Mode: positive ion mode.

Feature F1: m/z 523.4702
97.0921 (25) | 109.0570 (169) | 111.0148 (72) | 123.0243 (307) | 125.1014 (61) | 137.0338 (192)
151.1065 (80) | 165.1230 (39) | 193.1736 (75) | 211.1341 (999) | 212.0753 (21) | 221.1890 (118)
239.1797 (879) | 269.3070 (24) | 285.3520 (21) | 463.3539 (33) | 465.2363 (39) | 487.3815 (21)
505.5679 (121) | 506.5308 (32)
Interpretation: Composition C33H63O4+; not identified further. A better scan would help confirm this. Retention time: 71.7 min.

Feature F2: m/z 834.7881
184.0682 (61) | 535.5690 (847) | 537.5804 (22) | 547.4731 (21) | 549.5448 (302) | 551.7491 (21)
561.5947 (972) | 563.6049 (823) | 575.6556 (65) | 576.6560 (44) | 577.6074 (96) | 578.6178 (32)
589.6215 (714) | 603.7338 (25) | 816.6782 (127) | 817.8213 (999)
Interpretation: Best ion formula, uncertain: C53H104NO5+. A better scan would help confirm this. Retention time: 71.7 min.

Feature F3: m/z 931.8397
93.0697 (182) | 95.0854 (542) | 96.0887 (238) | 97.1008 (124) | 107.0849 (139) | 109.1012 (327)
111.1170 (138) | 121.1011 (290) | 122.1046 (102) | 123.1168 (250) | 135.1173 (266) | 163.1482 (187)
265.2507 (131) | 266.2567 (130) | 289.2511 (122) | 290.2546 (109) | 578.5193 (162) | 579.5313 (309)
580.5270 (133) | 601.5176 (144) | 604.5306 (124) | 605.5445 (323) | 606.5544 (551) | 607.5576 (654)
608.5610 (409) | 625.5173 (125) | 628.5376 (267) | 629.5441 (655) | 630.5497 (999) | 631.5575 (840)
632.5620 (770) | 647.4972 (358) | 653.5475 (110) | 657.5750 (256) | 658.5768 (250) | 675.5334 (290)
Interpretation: Small ions: 163.1482 C12H19+, 135.1173 C10H15+, 123.1168 C9H15+, 121.1011 C9H13+, 111.1170 C8H15+, 109.1012 C8H13+, 107.0849 C8H11+, 97.1008 C7H13+, 95.0854 C7H11+, 93.0697 C7H9+. Formula: undetermined. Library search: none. Retention time: 71.6 min.

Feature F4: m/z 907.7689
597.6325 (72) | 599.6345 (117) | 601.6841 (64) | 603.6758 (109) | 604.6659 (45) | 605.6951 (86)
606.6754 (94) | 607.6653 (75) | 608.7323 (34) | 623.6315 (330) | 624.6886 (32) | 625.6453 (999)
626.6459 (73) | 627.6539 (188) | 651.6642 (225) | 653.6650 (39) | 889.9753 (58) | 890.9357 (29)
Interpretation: Composition C57H104NaO6+; not identified further. A better scan would help confirm this. Retention time: 71.5 min.

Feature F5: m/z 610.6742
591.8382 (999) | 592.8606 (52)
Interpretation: Likely inorganic or metal-containing ion. Retention time: 71.6 min.

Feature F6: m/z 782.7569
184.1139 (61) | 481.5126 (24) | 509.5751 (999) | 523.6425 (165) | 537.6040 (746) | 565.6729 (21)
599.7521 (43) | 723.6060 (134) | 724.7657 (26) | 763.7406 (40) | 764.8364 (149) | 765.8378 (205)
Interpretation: Best ion formula, uncertain: C49H100NO5+. A better scan would help confirm this. Retention time: 71.7 min.

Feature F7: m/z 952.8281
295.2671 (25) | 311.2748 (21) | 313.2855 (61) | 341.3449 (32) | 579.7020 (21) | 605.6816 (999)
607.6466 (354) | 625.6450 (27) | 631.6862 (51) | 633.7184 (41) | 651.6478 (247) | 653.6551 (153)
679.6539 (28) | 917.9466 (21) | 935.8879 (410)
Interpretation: Best ion formula, uncertain: C61H110NO6+. Retention time: 71.5 min.

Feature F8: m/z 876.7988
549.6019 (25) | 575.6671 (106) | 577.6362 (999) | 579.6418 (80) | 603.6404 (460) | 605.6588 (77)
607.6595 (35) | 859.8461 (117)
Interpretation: Composition C55H106NO6+; not identified further. A better scan would help confirm this. Retention time: 71.7 min.

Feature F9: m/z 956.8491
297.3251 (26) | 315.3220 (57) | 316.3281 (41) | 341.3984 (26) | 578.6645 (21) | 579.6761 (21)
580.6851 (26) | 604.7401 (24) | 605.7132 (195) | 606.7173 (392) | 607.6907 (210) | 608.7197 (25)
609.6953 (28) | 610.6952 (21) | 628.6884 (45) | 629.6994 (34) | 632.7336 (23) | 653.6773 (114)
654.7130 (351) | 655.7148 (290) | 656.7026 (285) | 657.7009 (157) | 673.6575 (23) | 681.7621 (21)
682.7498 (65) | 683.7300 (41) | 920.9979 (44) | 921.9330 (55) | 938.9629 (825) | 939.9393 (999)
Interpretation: Best ion formula, uncertain: C61H112NO6+. What was isolated is the M+2 isotope of that ion. Retention time: 71.7 min.

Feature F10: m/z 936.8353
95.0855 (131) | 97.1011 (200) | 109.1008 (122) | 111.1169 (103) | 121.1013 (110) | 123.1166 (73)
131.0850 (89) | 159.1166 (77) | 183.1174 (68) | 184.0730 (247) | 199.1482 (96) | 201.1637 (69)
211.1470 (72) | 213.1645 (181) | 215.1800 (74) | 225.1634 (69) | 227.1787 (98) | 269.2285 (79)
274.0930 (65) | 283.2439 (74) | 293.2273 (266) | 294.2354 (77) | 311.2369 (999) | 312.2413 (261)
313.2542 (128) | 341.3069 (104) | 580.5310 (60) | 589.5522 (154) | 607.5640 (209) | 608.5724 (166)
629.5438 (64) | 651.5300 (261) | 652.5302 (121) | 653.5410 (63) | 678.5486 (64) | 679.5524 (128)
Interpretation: Best ion formula, uncertain: C61H110NO5+. Retention time: 71.7 min.
Annotated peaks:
  679.5524 C44H73NO4+•
  652.5302 C42H70NO4+
  607.5640 C39H75O4+
  580.5310 C36H70NO4+
  341.3069 C24H39N+•
  313.2542 C22H33O+
  311.2369 C22H31O+
  293.2273 C22H29+
  227.1787 C17H23+
  225.1634 C17H21+
  215.1800 C16H23+
  213.1645 C16H21+
  201.1637 C15H21+
  199.1482 C15H19+
  184.0730 C9H12O4+•
  183.1174 C14H15+
  159.1166 C12H15+
  131.0850 C10H11+
  123.1166 C9H15+
  121.1013 C9H13+
  111.1169 C8H15+
  109.1008 C8H13+
  97.1011 C7H13+
  95.0855 C7H11+

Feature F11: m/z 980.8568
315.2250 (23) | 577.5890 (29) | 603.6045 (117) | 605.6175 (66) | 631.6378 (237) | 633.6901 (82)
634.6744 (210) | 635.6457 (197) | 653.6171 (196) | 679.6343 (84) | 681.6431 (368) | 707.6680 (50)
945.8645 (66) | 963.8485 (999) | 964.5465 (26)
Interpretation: Composition C63H114NO6+; not identified further. A better scan would help confirm this. Retention time: 71.7 min.

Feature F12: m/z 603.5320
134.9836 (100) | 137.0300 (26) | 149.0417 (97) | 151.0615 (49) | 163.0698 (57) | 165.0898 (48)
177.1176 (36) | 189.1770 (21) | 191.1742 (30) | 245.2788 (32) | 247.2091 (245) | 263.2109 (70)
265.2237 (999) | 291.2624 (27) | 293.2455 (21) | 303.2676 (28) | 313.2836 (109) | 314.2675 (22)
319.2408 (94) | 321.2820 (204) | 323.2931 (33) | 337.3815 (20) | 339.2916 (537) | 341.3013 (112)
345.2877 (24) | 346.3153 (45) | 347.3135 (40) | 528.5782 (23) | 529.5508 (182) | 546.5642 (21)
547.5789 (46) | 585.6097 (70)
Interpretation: Best ion formula, uncertain: C39H71O4+. Some main peaks are unassigned, so the spectrum may be mixed. Retention time: 71.6 min.

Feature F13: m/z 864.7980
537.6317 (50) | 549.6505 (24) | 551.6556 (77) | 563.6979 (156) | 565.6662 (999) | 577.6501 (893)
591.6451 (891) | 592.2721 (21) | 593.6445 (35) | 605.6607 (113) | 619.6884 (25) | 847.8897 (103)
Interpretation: Best ion formula, uncertain: C54H106NO6+. A better scan would help confirm this. Retention time: 71.4 min.
Annotated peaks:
  605.6607 C42H85O+
  591.6451 C41H83O+

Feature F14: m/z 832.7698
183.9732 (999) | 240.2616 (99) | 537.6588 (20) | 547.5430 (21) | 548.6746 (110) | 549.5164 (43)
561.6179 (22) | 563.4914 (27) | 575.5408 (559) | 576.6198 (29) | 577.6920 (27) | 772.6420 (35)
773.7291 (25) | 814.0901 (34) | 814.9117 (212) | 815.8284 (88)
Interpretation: Best ion formula, uncertain: C53H102NO5+. A better scan would help confirm this. Some main peaks are unassigned, so the spectrum may be mixed. Retention time: 71.6 min.

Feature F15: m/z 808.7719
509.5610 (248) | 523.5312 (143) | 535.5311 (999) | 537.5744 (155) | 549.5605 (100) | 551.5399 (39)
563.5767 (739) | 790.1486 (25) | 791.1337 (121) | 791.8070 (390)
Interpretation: Best ion formula, uncertain: C51H102NO5+. Retention time: 71.6 min.
Annotated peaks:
  563.5767 C38H75O2+
  549.5605 C37H73O2+

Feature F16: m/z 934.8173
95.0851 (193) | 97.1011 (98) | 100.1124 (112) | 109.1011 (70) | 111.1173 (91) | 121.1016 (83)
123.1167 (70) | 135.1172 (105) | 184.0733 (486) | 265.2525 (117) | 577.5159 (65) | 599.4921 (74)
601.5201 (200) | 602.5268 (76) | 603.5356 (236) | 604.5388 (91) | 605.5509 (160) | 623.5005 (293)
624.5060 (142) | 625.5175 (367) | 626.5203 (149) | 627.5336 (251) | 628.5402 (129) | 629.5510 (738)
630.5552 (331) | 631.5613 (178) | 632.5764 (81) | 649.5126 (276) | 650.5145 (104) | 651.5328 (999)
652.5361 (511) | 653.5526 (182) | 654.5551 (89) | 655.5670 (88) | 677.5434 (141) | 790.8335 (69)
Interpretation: Small ions: 135.1172 C10H15+, 123.1167 C9H15+, 121.1016 C9H13+, 111.1173 C8H15+, 109.1011 C8H13+, 100.1124 C6H14N+, 97.1011 C7H13+, 95.0851 C7H11+. Formula: undetermined. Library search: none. Retention time: 71.4 min.

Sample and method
Organism or sample type: Homo sapiens
MS platform: LTQ Orbitrap Velos
Material: Calu-3 2B4 cells
Treatment: MERS-CoV delta16 mutant infection
Time: 0 hours
Method: lipidomics, positive mode
Dataset: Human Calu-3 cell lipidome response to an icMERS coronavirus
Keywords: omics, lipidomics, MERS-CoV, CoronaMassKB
